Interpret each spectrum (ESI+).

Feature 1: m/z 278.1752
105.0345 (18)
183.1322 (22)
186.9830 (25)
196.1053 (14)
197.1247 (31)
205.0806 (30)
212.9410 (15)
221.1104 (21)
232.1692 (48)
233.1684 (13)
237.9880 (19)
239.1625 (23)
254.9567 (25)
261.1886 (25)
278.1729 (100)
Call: Ion formula probably C16H24NO3+. Much of the strong signal is not assigned to this ion. It comes off at 3.6 min.

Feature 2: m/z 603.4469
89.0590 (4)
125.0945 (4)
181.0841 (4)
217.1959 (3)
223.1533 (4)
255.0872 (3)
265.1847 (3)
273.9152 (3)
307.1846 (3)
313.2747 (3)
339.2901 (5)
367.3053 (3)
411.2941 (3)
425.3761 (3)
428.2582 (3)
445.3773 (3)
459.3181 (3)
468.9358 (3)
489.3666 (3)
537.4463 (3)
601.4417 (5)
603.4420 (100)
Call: Ion formula probably C31H64NaO9+. Another ion of the same compound would help confirm this. It comes off at 7.5 min.

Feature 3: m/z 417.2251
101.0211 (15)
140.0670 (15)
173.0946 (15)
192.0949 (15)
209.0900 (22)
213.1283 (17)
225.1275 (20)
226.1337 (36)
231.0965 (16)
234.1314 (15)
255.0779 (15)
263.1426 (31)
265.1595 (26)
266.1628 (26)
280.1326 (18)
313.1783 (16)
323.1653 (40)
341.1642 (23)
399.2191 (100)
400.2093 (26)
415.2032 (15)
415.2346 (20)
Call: [M+H]+ of C24H32O6; best candidate, uncertain: Desonide, CC1(C)OC2CC3C4CCC5=CC(=O)C=CC5(C)C4C(O)CC3(C)C2(C(=O)CO)O1. It comes off at 4.3 min.

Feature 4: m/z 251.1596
109.0999 (8)
150.0555 (7)
169.1187 (8) = C8H18NaO2+ loss of C5H6O
233.1664 (9)
251.1619 (100) = C13H24NaO3+ precursor
Call: Ion formula probably C13H24NaO3+. This scan alone may not settle the call. It comes off at 4.0 min.
Ranked candidates for C13H24O3 [M+Na]+: 14% CC1CCC(C(C)C)C2(C1)OCC(O)CO2; 86% something else

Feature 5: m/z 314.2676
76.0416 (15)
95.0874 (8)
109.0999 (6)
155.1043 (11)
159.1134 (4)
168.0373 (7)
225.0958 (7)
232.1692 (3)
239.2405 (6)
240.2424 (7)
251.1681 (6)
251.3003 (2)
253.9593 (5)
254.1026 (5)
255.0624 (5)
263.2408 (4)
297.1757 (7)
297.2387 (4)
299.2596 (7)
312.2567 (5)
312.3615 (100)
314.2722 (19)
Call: Ion formula probably C18H36NO3+. Much of the strong signal is not assigned to this ion. It comes off at 6.7 min.

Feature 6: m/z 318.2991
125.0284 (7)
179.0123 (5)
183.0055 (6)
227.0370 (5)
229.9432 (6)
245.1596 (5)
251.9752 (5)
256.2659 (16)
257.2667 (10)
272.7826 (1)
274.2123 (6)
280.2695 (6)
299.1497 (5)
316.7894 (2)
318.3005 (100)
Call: Composition C18H40NO3+; not identified further. It comes off at 4.8 min.

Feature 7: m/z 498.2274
111.0722 (7)
133.0827 (9)
147.9785 (8)
153.0927 (6)
192.1369 (8)
193.0774 (6)
195.0851 (9)
221.0890 (7)
277.2228 (7)
295.1815 (7)
307.1680 (7)
410.2617 (7)
415.2086 (7)
416.2206 (6)
436.2108 (6)
457.2019 (100) = C30H25N4O+ loss of C2H3N
458.1982 (31) = C29H24N5O+ loss of C3H4
459.1863 (7)
475.2133 (48)
476.2091 (24)
477.2291 (13)
495.3209 (6)
Call: Ion formula probably C32H28N5O+. It comes off at 4.3 min.

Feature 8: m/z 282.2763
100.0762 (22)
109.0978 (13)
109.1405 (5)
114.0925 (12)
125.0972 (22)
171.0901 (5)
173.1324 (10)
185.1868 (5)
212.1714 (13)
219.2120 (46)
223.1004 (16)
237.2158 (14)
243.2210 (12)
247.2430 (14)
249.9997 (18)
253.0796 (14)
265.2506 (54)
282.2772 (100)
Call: Losses from the precursor: NH3 to 265.2506. Formula: undetermined. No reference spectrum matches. It comes off at 7.2 min.

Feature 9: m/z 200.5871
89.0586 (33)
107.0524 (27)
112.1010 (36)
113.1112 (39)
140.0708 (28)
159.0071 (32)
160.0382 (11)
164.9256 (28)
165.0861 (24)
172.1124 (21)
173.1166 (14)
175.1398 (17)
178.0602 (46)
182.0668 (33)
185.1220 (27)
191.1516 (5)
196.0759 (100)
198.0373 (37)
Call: Formula: undetermined. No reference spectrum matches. It comes off at 3.7 min.

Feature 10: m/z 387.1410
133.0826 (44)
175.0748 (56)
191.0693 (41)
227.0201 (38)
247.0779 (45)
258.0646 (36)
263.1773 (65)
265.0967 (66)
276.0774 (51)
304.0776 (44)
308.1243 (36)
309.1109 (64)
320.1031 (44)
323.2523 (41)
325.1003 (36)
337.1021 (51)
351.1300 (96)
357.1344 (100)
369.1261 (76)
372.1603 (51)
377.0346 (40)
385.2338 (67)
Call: Ion formula probably C21H23O7+. This scan alone may not settle the call. Much of the strong signal is not assigned to this ion. It comes off at 3.9 min.

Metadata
Species: Homo sapiens
Mass spectrometer: maXis
Preparation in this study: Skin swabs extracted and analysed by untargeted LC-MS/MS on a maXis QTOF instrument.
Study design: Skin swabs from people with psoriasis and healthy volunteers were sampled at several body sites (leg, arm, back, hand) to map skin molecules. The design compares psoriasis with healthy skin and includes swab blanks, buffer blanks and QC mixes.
Material: skin swab
Clinical group: psoriasis
Project: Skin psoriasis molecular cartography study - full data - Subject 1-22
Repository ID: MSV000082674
